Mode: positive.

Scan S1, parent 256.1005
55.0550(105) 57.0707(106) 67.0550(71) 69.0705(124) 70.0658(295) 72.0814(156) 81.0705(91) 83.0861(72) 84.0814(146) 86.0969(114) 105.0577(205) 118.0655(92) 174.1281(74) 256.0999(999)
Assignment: Small ions: 174.1281 C12H16N+, 118.0655 C8H8N+, 86.0969 C5H12N+, 84.0814 C5H10N+, 83.0861 C6H11+, 81.0705 C6H9+, 72.0814 C4H10N+, 70.0658 C4H8N+, 69.0705 C5H9+, 67.0550 C5H7+, 57.0707 C4H9+, 55.0550 C4H7+. Possible markers: 86.0969 (leucine or isoleucine immonium), 84.0814 (lysine or pipecolate immonium), 70.0658 (proline immonium). Candidate ion formulas, none certain: C12H18NO3S+ (score 0.17, explains 88%). tR 2.0 min.

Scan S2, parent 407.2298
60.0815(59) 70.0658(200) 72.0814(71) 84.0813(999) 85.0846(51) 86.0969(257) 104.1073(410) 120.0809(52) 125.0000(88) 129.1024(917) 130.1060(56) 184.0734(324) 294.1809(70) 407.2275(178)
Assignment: Small ions: 120.0809 C8H10N+, 104.1073 C5H14NO+, 86.0969 C5H12N+, 84.0813 C5H10N+, 72.0814 C4H10N+, 70.0658 C4H8N+, 60.0815 C3H10N+. Possible markers: 104.1073 (choline), 84.0813 (lysine or pipecolate immonium), 70.0658 (proline immonium). tR 2.1 min.

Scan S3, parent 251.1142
67.0549(25) 69.0705(81)(C5H9+ loss of C6H6N4O3) 70.0658(25) 79.0548(26) 81.0705(27) 84.0813(32) 86.0969(29) 97.0652(118)(C6H9O+ loss of C5H6N4O2) 136.0619(44) 137.0459(999)(C5H5N4O+ loss of C6H10O2) 138.0497(49) 175.0617(32) 233.1021(28) 251.1132(481)(C11H15N4O3+ precursor)
Assignment: Ion formula probably C11H15N4O3+. A better scan would help confirm this. tR 1.9 min.

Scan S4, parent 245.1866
67.0549(60)(C5H7+ loss of C7H18N2O3) 69.0706(93)(C5H9+ loss of C7H16N2O3) 70.0657(102)(C4H8N+ loss of C8H17NO3) 75.0446(73)(C3H7O2+ loss of C9H18N2O) 79.0548(69)(C6H7+ loss of C6H18N2O3) 84.0813(132)(C5H10N+ loss of C7H15NO3) 85.0289(680)(C4H5O2+ loss of C8H20N2O) 86.0969(999)(C5H12N+ loss of C7H13NO3) 91.0547(73)(C7H7+ loss of C5H18N2O3) 93.0702(56)(C7H9+ loss of C5H16N2O3) 129.1023(53)(C6H13N2O+ loss of C6H12O2) 187.0964(57) 191.1065(110) 245.1855(80)(C12H25N2O3+ precursor)
Assignment: Tentatively H-Leu-Ile-OH, CCC(C)C(NC(=O)C(N)CC(C)C)C(=O)O or a related isomer (C12H24N2O3, [M+H]+). Likely class: Carboxylic acids and derivatives. A better scan would help confirm this. tR 2.2 min.
Structure candidates for C12H24N2O3 [M+H]+, most likely first: 0.08 H-Leu-Ile-OH, CCC(C)C(NC(=O)C(N)CC(C)C)C(=O)O; 0.04 Leucylleucine, CC(C)CC(N)C(=O)NC(CC(C)C)C(=O)O; 0.04 H-Ile-Leu-OH, CCC(C)C(N)C(=O)NC(CC(C)C)C(=O)O; 0.03 Isoleucylisoleucine, CCC(C)C(N)C(=O)NC(C(=O)O)C(C)CC; 0.81 something else

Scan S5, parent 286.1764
69.0340(97)(C4H5O+) 70.0658(999)(C4H8N+) 72.0814(133)(C4H10N+) 84.0449(167)(C4H6NO+) 84.0813(226)(C5H10N+) 86.0970(203)(C5H12N+) 104.1075(117)(C5H14NO+ loss of C8H10N2O3) 113.0600(617)(C6H9O2+ loss of C7H15N3O2) 127.0868(331)(C6H11N2O+ loss of C7H13NO3) 137.0459(270) 153.0407(609) 155.0815(226)(C7H11N2O2+ loss of C6H13NO2) 159.0917(122)(C10H11N2+ loss of C3H13NO4) 214.0973(218)
Assignment: Ion formula probably C13H24N3O4+. The call may need more than this one scan. tR 1.9 min.

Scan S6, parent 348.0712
70.0658(175)(C4H8N+) 72.0814(58)(C4H10N+) 84.0449(43)(C4H6NO+) 84.0813(114)(C5H10N+) 85.0289(71)(C4H5O2+) 86.0969(108)(C5H12N+) 90.0554(51)(C3H8NO2+) 97.0288(85)(C5H5O2+) 110.0716(49)(C5H8N3+) 129.1023(48)(C6H13N2O+) 132.0767(65)(C4H10N3O2+) 136.0618(999) 137.0460(78)(C5H5N4O+) 348.0704(81)(C10H15N5O7P+ precursor)
Assignment: Likely adenosine 5'-monophosphate, Nc1ncnc2c1ncn2C1OC(COP(=O)(O)O)C(O)C1O (C10H14N5O7P, [M+H]+). Likely class: Purine nucleotides. tR 2.1 min.
Structure candidates for C10H14N5O7P [M+H]+, most likely first: 0.75 adenosine 5'-monophosphate, Nc1ncnc2c1ncn2C1OC(COP(=O)(O)O)C(O)C1O; 0.03 2'-Adenylic acid, Nc1ncnc2c1ncn2C1OC(CO)C(O)C1OP(=O)(O)O; 0.22 something else

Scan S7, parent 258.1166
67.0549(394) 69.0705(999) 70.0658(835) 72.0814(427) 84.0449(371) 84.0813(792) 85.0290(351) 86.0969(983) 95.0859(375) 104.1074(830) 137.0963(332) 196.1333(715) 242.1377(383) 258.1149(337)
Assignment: Candidate ion formulas, none certain: C12H20NO3S+ (score 0.55, explains 87%). If right, neutral C12H19NO3S, [M+H]+. Under C12H20NO3S+: fragment formulas: 196.1333 C11H18NO2+, 137.0963 C9H13O+, 104.1074 C5H14NO+, 95.0859 C7H11+, 86.0969 C5H12N+, 85.0290 C4H5O2+, 84.0813 C5H10N+, 84.0449 C4H6NO+, 72.0814 C4H10N+, 70.0658 C4H8N+, 69.0705 C5H9+, 67.0549 C5H7+. tR 2.1 min.

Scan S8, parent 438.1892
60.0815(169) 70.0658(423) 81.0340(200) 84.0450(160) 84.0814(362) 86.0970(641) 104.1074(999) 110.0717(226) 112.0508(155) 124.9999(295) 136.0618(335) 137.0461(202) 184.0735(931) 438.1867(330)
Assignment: Small ions: 137.0461 C5H5N4O+, 112.0508 C4H6N3O+, 110.0717 C5H8N3+, 104.1074 C5H14NO+, 86.0970 C5H12N+, 84.0814 C5H10N+, 84.0450 C4H6NO+, 81.0340 C5H5O+, 70.0658 C4H8N+, 60.0815 C3H10N+. Possible markers: 110.0717 (histidine immonium), 104.1074 (choline), 84.0814 (lysine or pipecolate immonium). tR 1.9 min.

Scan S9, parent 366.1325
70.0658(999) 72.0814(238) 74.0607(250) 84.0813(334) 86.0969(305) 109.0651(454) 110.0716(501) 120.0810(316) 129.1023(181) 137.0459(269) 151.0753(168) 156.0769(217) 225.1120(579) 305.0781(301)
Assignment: Small ions: 156.0769 C6H10N3O2+, 120.0810 C8H10N+, 110.0716 C5H8N3+, 109.0651 C7H9O+, 86.0969 C5H12N+, 84.0813 C5H10N+, 74.0607 C3H8NO+, 72.0814 C4H10N+, 70.0658 C4H8N+. Possible markers: 120.0810 (phenylalanine immonium), 110.0716 (histidine immonium), 84.0813 (lysine or pipecolate immonium). Candidate ion formulas, none certain: C13H24N3O7S+ (score 0.15, explains 86%). tR 2.1 min.

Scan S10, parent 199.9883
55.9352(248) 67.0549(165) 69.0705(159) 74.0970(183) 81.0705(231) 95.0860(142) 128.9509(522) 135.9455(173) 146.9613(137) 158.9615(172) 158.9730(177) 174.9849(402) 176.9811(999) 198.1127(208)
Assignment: Reads as inorganic or metal-containing ion. A better scan would help confirm this. tR 1.9 min.

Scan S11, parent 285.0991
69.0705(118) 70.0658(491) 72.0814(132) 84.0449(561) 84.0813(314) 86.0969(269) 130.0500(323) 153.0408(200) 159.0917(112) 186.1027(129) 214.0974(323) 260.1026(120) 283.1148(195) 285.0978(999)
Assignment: Small ions: 159.0917 C10H11N2+, 130.0500 C5H8NO3+, 86.0969 C5H12N+, 84.0813 C5H10N+, 84.0449 C4H6NO+, 72.0814 C4H10N+, 70.0658 C4H8N+, 69.0705 C5H9+. Possible markers: 159.0917 (tryptophan immonium), 86.0969 (leucine or isoleucine immonium), 84.0813 (lysine or pipecolate immonium). Candidate ion formulas, none certain: C12H18N2O4P+ (score 0.13, explains 71%). tR 2.0 min.

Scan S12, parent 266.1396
55.0550(59)(C4H7+) 60.0815(50)(C3H10N+) 69.0705(48)(C5H9+ loss of C9H11NO4) 70.0658(80)(C4H8N+ loss of C10H12O4) 72.0814(435)(C4H10N+ loss of C10H10O4) 84.0813(85)(C5H10N+ loss of C9H10O4) 85.0289(999)(C4H5O2+ loss of C10H15NO2) 86.0969(96)(C5H12N+ loss of C9H8O4) 105.0337(82)(C7H5O+ loss of C7H15NO3) 120.0810(79)(C8H10N+ loss of C6H10O4) 122.0714(63) 153.0407(137) 207.0651(131)(C11H11O4+ loss of C3H9N) 266.1382(386)(C14H20NO4+ precursor)
Assignment: Ion formula probably C14H20NO4+. The call may need more than this one scan. tR 2.1 min.

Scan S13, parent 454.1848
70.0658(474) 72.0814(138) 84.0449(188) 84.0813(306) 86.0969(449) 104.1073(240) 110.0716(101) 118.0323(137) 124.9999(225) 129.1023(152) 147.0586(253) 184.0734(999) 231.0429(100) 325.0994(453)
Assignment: Small ions: 110.0716 C5H8N3+, 104.1073 C5H14NO+, 86.0969 C5H12N+, 84.0813 C5H10N+, 84.0449 C4H6NO+, 72.0814 C4H10N+, 70.0658 C4H8N+. Possible markers: 104.1073 (choline), 84.0813 (lysine or pipecolate immonium), 84.0449 (glutamate or glutamine fragment). tR 2.0 min.

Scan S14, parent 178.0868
56.9666(57) 58.0669(80) 79.0559(70) 84.0823(55) 91.0557(267) 105.0702(138)(C8H9+ loss of C2H3NO2) 117.0576(67) 119.0493(298)(C8H7O+ loss of C2H5NO) 128.9509(110) 132.0808(82)(C9H10N+ loss of CH2O2) 133.0650(107)(C9H9O+ loss of CH3NO) 160.0757(999)(C10H10NO+ loss of H2O) 161.0791(104) 178.0862(216)(C10H12NO2+ precursor)
Assignment: Ion C10H12NO2+, likely [M+H]+ of C10H11NO2; structure open. tR 2.0 min.

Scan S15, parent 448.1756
70.0658(763)(C4H8N+) 76.0221(687)(C2H6NS+) 84.0449(500)(C4H6NO+) 84.0813(425)(C5H10N+) 86.0969(290)(C5H12N+) 95.0860(314)(C7H11+) 123.0806(999)(C8H11O+) 141.0911(272)(C8H13O2+) 145.0607(246)(C5H9N2O3+) 162.0220(327)(C5H8NO3S+) 173.0631(549)(C8H13O2S+) 179.0485(709)(C5H11N2O3S+) 301.1213(539)(C13H21N2O4S+ loss of C5H9NO4) 319.1320(236)(C13H23N2O5S+ loss of C5H7NO3)
Assignment: Ion formula probably C18H30N3O8S+. tR 2.0 min.

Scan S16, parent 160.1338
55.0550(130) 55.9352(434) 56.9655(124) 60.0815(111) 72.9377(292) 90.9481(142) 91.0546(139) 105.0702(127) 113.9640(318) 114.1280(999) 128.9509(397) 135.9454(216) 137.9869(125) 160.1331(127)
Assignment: Ion formula probably C8H18NO2+. Much of the strong signal is not assigned to this ion. tR 2.1 min.

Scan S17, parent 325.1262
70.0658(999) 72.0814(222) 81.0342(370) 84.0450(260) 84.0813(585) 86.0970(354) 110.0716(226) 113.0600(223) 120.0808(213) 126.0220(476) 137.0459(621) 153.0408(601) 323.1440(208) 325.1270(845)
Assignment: Small ions: 120.0808 C8H10N+, 110.0716 C5H8N3+, 86.0970 C5H12N+, 84.0813 C5H10N+, 84.0450 C4H6NO+, 81.0342 C5H5O+, 72.0814 C4H10N+, 70.0658 C4H8N+. Possible markers: 120.0808 (phenylalanine immonium), 110.0716 (histidine immonium), 84.0813 (lysine or pipecolate immonium). tR 2.0 min.

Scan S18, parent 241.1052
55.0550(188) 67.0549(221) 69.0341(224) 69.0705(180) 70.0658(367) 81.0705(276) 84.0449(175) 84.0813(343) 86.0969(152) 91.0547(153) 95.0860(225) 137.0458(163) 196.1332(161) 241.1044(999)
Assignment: Small ions: 95.0860 C7H11+, 91.0547 C7H7+, 86.0969 C5H12N+, 84.0813 C5H10N+, 84.0449 C4H6NO+, 81.0705 C6H9+, 70.0658 C4H8N+, 69.0705 C5H9+, 69.0341 C4H5O+, 67.0549 C5H7+, 55.0550 C4H7+. Possible markers: 91.0547 (benzyl or tropylium), 86.0969 (leucine or isoleucine immonium), 84.0813 (lysine or pipecolate immonium). tR 2.0 min.

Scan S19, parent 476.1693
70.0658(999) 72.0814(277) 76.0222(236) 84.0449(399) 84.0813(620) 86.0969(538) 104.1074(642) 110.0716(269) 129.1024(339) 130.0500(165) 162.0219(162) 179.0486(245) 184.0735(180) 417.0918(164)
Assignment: Small ions: 130.0500 C5H8NO3+, 110.0716 C5H8N3+, 104.1074 C5H14NO+, 86.0969 C5H12N+, 84.0813 C5H10N+, 84.0449 C4H6NO+, 72.0814 C4H10N+, 70.0658 C4H8N+. Possible markers: 110.0716 (histidine immonium), 104.1074 (choline), 84.0813 (lysine or pipecolate immonium). Candidate ion formulas, none certain: C19H30N3O9S+ (score 0.13, explains 92%). tR 2.1 min.

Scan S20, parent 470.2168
60.0815(166)(C3H10N+) 70.0658(618)(C4H8N+) 72.0814(142)(C4H10N+) 81.0341(84)(C5H5O+) 84.0449(130)(C4H6NO+) 84.0813(290)(C5H10N+) 86.0970(720)(C5H12N+) 104.1074(966)(C5H14NO+) 110.0716(153) 125.0000(256)(C2H6O4P+) 129.1024(157) 184.0735(999) 420.1781(451)(C18H31NO8P+ loss of CH6O2) 421.1814(85)
Assignment: Ion formula probably C19H37NO10P+. A better scan would help confirm this. tR 2.1 min.

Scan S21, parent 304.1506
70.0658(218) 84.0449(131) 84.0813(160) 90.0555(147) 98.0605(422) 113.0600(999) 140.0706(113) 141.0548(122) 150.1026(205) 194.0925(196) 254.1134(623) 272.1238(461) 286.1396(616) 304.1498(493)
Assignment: Candidate ion formulas, none certain: C12H22N3O6+ (score 0.78, explains 93%). If right, neutral C12H21N3O6, [M+H]+. Under C12H22N3O6+: peaks explained: 286.1396 C12H20N3O5+, 272.1238 C11H18N3O5+, 254.1134 C11H16N3O4+, 194.0925 C9H12N3O2+, 150.1026 C8H12N3+, 141.0548 C7H9O3+, 140.0706 C7H10NO2+, 113.0600 C6H9O2+, 98.0605 C5H8NO+, 90.0555 C3H8NO2+, 84.0813 C5H10N+, 84.0449 C4H6NO+, 70.0658 C4H8N+. tR 2.0 min.

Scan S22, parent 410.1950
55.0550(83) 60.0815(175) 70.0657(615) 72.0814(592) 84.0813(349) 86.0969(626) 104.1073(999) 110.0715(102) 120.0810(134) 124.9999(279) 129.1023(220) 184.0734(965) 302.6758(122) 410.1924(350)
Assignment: Small ions: 120.0810 C8H10N+, 110.0715 C5H8N3+, 104.1073 C5H14NO+, 86.0969 C5H12N+, 84.0813 C5H10N+, 72.0814 C4H10N+, 70.0657 C4H8N+, 60.0815 C3H10N+, 55.0550 C4H7+. Possible markers: 104.1073 (choline), 84.0813 (lysine or pipecolate immonium), 70.0657 (proline immonium). tR 2.1 min.

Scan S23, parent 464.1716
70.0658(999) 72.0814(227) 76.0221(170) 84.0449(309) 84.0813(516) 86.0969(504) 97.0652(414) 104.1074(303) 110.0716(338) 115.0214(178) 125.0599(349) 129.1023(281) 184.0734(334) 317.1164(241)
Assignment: Small ions: 110.0716 C5H8N3+, 104.1074 C5H14NO+, 97.0652 C6H9O+, 86.0969 C5H12N+, 84.0813 C5H10N+, 84.0449 C4H6NO+, 72.0814 C4H10N+, 70.0658 C4H8N+. Possible markers: 110.0716 (histidine immonium), 104.1074 (choline), 84.0813 (lysine or pipecolate immonium). tR 2.1 min.

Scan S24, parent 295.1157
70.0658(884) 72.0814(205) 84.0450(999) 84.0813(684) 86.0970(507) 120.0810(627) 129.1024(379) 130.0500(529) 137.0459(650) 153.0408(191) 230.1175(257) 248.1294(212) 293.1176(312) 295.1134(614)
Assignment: Small ions: 130.0500 C5H8NO3+, 120.0810 C8H10N+, 86.0970 C5H12N+, 84.0813 C5H10N+, 84.0450 C4H6NO+, 72.0814 C4H10N+, 70.0658 C4H8N+. Possible markers: 120.0810 (phenylalanine immonium), 86.0970 (leucine or isoleucine immonium), 84.0813 (lysine or pipecolate immonium). tR 2.0 min.

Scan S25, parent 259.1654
70.0658(491)(C4H8N+ loss of C8H15NO4) 72.0814(382)(C4H10N+ loss of C8H13NO4) 84.0449(281)(C4H6NO+ loss of C8H17NO3) 84.0813(469)(C5H10N+ loss of C7H13NO4) 86.0969(392)(C5H12N+ loss of C7H11NO4) 104.1074(365)(C5H14NO+ loss of C7H9NO3) 129.1025(189)(C6H13N2O+ loss of C6H10O3) 130.0502(337)(C5H8NO3+ loss of C7H15NO) 168.1383(438)(C10H18NO+ loss of C2H5NO3) 196.1334(999)(C11H18NO2+ loss of CH5NO2) 214.1437(335)(C11H20NO3+ loss of CH3NO) 234.9517(361) 242.1376(616) 259.1683(259)(C12H23N2O4+ precursor)
Assignment: Ion formula probably C12H23N2O4+. tR 2.0 min.

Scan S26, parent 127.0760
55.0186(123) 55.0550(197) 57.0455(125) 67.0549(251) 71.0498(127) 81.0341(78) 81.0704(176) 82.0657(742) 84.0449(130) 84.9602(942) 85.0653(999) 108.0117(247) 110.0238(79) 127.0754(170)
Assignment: Ion formula probably C7H11O2+. This ion alone may not settle the call. tR 2.1 min.

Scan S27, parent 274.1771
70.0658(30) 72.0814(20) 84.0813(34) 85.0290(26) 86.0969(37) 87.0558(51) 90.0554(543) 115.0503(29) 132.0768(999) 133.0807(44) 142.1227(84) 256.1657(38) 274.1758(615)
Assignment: Candidate ion formulas, none certain: C12H24N3O4+ (score 0.51, explains 93%). If right, neutral C12H23N3O4, [M+H]+. Under C12H24N3O4+: peaks explained: 142.1227 C8H16NO+, 132.0768 C4H10N3O2+, 90.0554 C3H8NO2+, 87.0558 C3H7N2O+. tR 2.1 min.

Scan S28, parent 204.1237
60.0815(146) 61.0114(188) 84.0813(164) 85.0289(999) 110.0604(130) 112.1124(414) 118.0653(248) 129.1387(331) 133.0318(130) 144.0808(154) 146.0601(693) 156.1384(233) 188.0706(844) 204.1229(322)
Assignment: Composition C9H18NO4+; not identified further. tR 2.0 min.

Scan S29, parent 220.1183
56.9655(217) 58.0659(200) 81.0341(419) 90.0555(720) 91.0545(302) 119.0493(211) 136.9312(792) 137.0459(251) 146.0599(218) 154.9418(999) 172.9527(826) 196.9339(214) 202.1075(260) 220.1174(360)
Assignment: Composition C9H18NO5+; not identified further. tR 2.0 min.

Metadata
Organism or sample type: Mus musculus
Mass spectrometer: Q Exactive
Preparation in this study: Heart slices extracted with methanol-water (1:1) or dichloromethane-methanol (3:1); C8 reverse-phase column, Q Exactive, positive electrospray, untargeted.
Material: heart slices
Extract: methanol-water (1:1)
Method: C8 column, positive mode, Q Exactive
Latitude and longitude as deposited: 35.19 N, 97.44 W
Dataset: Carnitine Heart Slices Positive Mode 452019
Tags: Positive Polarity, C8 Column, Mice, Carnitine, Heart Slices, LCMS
